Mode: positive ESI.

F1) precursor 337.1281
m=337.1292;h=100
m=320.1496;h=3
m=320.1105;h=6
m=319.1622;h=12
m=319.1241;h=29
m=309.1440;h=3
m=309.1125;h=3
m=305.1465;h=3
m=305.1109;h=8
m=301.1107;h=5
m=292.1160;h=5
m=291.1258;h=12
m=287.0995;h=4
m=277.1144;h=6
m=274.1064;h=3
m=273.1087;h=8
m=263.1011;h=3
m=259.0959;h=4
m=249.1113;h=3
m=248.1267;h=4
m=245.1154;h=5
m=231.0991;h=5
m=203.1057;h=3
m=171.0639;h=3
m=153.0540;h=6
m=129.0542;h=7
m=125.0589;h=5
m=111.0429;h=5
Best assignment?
Likely metal adduct ion. Retention 216 s.

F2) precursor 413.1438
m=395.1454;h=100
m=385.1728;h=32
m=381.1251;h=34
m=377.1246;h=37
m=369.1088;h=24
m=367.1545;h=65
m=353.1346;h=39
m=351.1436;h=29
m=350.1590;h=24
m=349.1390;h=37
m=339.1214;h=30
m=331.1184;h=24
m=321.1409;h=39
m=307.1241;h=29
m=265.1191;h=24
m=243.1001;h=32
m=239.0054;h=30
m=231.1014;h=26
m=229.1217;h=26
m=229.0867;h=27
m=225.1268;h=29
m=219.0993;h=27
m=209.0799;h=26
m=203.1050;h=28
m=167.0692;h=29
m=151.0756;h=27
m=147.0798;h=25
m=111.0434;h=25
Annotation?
Fragments with one fitting formula: 111.0434 C6H7O2+. No formula scored well. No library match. Retention 217 s.

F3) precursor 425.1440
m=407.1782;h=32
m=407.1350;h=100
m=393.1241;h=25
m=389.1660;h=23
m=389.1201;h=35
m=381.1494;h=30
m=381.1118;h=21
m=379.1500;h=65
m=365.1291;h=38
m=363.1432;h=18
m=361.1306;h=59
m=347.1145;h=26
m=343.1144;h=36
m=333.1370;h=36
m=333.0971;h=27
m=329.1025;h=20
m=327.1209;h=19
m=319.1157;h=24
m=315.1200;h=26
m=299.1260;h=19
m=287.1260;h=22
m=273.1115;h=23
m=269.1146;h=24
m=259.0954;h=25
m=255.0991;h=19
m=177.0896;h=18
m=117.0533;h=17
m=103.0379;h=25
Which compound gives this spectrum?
Mass differences fit HCl to 389.1660, 2 H2O to 389.1201. Fragments with one fitting formula: 103.0379 C4H7O3+. No formula scored well. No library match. Retention 217 s.

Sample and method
Source given for the study: environmental samples
Mass spectrometer: LTQ Orbitrap Elite
Latitude and longitude as deposited: 32.58 N, 117.13 W
Method: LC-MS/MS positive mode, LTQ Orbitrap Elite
Site: Imperial Beach
Material: seawater or river water
Extract: PPL solid-phase extraction
Setting: surf zone
Title: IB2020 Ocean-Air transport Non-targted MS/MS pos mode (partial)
